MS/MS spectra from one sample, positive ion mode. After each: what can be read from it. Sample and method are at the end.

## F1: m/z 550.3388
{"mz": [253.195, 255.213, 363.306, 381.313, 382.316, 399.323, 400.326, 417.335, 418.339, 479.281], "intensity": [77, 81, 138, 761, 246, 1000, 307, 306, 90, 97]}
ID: Ion formula C27H52NO8S+; adduct and structure open. Elutes at 4.8 min.

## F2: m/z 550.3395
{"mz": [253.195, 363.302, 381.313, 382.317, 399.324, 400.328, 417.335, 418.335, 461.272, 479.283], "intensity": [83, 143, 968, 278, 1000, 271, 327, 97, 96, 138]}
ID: Ion formula C27H52NO8S+; adduct and structure open. Elutes at 4.8 min.

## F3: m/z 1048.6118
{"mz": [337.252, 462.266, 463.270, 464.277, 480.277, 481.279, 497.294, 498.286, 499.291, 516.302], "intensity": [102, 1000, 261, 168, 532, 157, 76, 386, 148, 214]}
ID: [2M+NH4]+ of C26H45NO7S; probably Taurocholic acid, CC(CCC(=O)NCCS(=O)(=O)O)C1CCC2C3C(O)CC4CC(O)CCC4(C)C3CC(O)C12C or a near isomer. Likely class: Steroids and steroid derivatives. Another ion of the same compound would help confirm this. Confidence 0.79. Elutes at 4.8 min.

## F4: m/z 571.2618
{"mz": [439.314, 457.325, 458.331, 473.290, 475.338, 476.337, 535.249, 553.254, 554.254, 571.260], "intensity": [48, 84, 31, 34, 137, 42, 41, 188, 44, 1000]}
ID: Mass differences fit H2O to 553.254, H3PO4 to 473.290. No confident formula. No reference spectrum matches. Elutes at 4.9 min.

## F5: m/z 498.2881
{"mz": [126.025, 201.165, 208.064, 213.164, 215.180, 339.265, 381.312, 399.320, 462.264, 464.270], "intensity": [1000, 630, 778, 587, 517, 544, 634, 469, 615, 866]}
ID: Likely formula C26H43NO6S ([M+H]+, ion C26H44NO6S+). Likely class: Steroids and steroid derivatives. Confidence 0.81. Elutes at 4.9 min.

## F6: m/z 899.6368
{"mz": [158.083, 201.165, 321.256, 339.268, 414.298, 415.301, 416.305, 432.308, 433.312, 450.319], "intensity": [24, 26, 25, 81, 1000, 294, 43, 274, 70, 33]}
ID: Ion formula C52H87N2O10+; adduct and structure open. This scan alone may not settle the call. Confidence 0.98. Elutes at 5.0 min.
Ranked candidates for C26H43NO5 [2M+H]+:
  glycodeoxycholic acid, CC(CCC(=O)NCC(=O)O)C1CCC2C3CCC4CC(O)CCC4(C)C3CC(O)C12C: 0.30
  Glycoursodeoxycholic acid, CC(CCC(=O)NCC(=O)O)C1CCC2C3C(O)CC4CC(O)CCC4(C)C3CCC12C: 0.26
  Glycohyodeoxycholic acid, CC(CCC(=O)NCC(=O)O)C1CCC2C3CC(O)C4CC(O)CCC4(C)C3CCC12C: 0.04
  other: 0.40

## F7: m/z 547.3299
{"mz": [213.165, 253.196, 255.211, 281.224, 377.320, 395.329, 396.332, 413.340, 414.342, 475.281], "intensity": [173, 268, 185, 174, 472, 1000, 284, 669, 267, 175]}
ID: Likely formula C28H50O8S ([M+H]+, ion C28H51O8S+). Much of the strong signal is not assigned to this ion. Elutes at 5.2 min.

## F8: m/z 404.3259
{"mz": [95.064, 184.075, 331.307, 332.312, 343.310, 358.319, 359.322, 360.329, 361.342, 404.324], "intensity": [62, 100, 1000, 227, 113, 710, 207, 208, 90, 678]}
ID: Likely formula C24H41N3O2 ([M+H]+, ion C24H42N3O2+). Elutes at 5.2 min.

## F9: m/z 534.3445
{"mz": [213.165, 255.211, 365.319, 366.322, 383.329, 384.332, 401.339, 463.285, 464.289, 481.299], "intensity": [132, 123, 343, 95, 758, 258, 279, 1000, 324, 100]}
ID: Fragments: 481.299 C27H45O5S+, 463.285 C27H43O4S+, 255.211 C19H27+, 213.165 C16H21+. Ion formula probably C27H52NO7S+. Elutes at 5.4 min.

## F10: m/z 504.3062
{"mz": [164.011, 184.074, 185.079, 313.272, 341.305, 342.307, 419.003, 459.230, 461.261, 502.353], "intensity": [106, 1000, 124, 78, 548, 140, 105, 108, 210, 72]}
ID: Ion formula C23H48NNaO7P+; adduct and structure open. Likely class: Glycerophospholipids. This scan alone may not settle the call. Confidence 0.96. Elutes at 6.3 min.

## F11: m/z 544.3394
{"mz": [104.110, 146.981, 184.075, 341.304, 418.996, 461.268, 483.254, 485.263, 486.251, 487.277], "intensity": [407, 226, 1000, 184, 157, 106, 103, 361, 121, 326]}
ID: A weak lead: LPC 20:4, C28H50NO7P, [M+H]+. Confidence 0.59. Elutes at 6.6 min.

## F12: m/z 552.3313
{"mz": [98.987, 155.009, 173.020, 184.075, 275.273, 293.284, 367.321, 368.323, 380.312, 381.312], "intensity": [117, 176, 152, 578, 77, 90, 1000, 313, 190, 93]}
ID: Fragments: 381.312 C20H46O4P+, 367.321 C23H43O3+, 173.020 C3H10O6P+. A weak lead: LPS 20:1, C26H50NO9P, [M+H]+. Confidence 0.52. Elutes at 6.7 min.

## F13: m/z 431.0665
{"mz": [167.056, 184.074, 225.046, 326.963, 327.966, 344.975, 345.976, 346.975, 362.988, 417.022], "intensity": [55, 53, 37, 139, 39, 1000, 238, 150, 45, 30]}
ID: Likely inorganic or metal-containing ion. Confidence 0.80. Elutes at 6.8 min.

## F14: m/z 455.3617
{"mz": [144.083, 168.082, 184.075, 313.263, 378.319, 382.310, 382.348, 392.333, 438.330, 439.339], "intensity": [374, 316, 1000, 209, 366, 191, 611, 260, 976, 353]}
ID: Candidate ion formulas, none certain: C29H47N2O2+ (82% of fragment height). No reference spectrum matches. Elutes at 6.8 min.

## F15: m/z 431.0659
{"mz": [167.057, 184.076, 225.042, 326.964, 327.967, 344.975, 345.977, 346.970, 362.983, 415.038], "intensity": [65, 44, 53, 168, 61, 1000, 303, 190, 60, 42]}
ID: Likely inorganic or metal-containing ion. Confidence 0.80. Elutes at 6.9 min.

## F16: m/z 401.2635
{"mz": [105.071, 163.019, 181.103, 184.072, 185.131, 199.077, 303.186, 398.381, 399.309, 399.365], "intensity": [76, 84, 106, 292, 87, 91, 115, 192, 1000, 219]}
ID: Ion formula probably C25H37O4+. This scan alone may not settle the call. Much of the strong signal is not assigned to this ion. Elutes at 6.9 min.

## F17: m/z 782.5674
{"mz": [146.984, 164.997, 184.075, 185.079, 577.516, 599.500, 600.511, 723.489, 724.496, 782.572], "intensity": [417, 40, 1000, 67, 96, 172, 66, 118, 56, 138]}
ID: Ion formula probably C42H82NNaO8P+. Confidence 0.64. Elutes at 7.0 min.

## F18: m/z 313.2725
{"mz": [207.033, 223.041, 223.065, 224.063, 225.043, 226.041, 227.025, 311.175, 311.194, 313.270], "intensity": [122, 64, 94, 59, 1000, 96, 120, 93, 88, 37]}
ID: Likely siloxane background ion. Confidence 0.95. Elutes at 7.1 min.

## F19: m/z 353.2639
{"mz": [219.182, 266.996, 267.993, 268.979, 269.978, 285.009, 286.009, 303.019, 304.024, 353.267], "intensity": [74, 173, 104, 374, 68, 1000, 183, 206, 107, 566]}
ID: Likely siloxane background ion. Confidence 0.95. Elutes at 7.2 min.

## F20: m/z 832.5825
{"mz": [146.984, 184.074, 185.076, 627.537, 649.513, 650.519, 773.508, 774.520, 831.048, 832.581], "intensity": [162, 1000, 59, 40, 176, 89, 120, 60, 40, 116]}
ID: Mass differences fit C3H9N to 773.508. Ion formula probably C46H84NNaO8P+. Likely class: Glycerophospholipids. Confidence 0.61. Elutes at 7.3 min.

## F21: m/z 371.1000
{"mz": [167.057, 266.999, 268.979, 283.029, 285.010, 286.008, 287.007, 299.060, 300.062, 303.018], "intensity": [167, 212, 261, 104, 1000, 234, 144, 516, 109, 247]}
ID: Likely siloxane background ion. Confidence 0.95. Elutes at 7.7 min.

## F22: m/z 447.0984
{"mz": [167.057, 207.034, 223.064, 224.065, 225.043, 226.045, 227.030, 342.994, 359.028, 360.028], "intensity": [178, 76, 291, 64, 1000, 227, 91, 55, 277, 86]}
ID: Likely siloxane background ion. Confidence 0.95. Elutes at 7.8 min.

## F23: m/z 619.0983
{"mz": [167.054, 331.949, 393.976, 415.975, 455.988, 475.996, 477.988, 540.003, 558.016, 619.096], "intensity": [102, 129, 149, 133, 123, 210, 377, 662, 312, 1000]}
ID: Likely inorganic or metal-containing ion. This scan alone may not settle the call. Confidence 0.77. Elutes at 7.8 min.

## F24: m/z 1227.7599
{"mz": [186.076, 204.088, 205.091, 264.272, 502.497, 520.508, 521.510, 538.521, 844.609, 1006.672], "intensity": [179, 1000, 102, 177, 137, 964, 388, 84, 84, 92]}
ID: Tentatively CCCCCCCCCCCCCC=CC(O)C(COC1OC(CO)C(OC2OC(COC3OC(CO)C(O)C(O)C3NC(C)=O)C(O)C(OC3OC(CO)C(O)C(O)C3O)C2O)C(O)C1O)NC(=O)CCCCCCCCCCCCCCC or a related isomer (C60H110N2O23, [M+H]+). Likely class: Sphingolipids. Confidence 0.52. Elutes at 7.9 min.

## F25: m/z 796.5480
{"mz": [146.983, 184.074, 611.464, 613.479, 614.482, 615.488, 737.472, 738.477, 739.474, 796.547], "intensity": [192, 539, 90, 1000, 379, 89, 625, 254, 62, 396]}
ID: A weak lead: PC 34:2;O, C42H80NO9P, [M+Na]+. Confidence 0.62. Elutes at 8.0 min.

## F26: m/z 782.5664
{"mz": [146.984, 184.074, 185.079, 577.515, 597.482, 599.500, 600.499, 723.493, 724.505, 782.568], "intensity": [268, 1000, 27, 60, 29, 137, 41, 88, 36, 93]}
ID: Ion formula probably C42H82NNaO8P+. Likely class: Glycerophospholipids. Confidence 0.64. Elutes at 8.1 min.

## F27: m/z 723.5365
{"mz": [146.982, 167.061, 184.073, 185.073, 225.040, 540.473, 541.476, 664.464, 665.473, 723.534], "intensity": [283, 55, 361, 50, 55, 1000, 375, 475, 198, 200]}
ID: Mass differences fit C3H9N to 664.464. Likely formula C39H77N2O6P ([M+Na]+, ion C39H77N2NaO6P+). Likely class: Sphingolipids. This scan alone may not settle the call. Confidence 0.84. Elutes at 8.1 min.

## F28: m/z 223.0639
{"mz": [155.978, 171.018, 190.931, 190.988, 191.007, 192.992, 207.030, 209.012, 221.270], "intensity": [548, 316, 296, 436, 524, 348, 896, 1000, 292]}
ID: Likely siloxane background ion. This scan alone may not settle the call. Confidence 0.92. Elutes at 8.2 min.

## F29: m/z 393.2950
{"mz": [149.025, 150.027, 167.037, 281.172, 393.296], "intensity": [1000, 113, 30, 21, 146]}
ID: Likely formula C22H42O4 ([M+Na]+, ion C22H42NaO4+). Much of the strong signal is not assigned to this ion. Elutes at 8.2 min.

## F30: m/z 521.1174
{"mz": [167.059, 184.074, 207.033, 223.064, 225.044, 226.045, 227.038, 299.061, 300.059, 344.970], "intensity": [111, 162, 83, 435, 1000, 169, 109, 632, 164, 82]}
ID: Likely siloxane background ion. Confidence 0.95. Elutes at 8.3 min.

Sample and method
Source given for the study: animalia
Instrument: maXis
Preparation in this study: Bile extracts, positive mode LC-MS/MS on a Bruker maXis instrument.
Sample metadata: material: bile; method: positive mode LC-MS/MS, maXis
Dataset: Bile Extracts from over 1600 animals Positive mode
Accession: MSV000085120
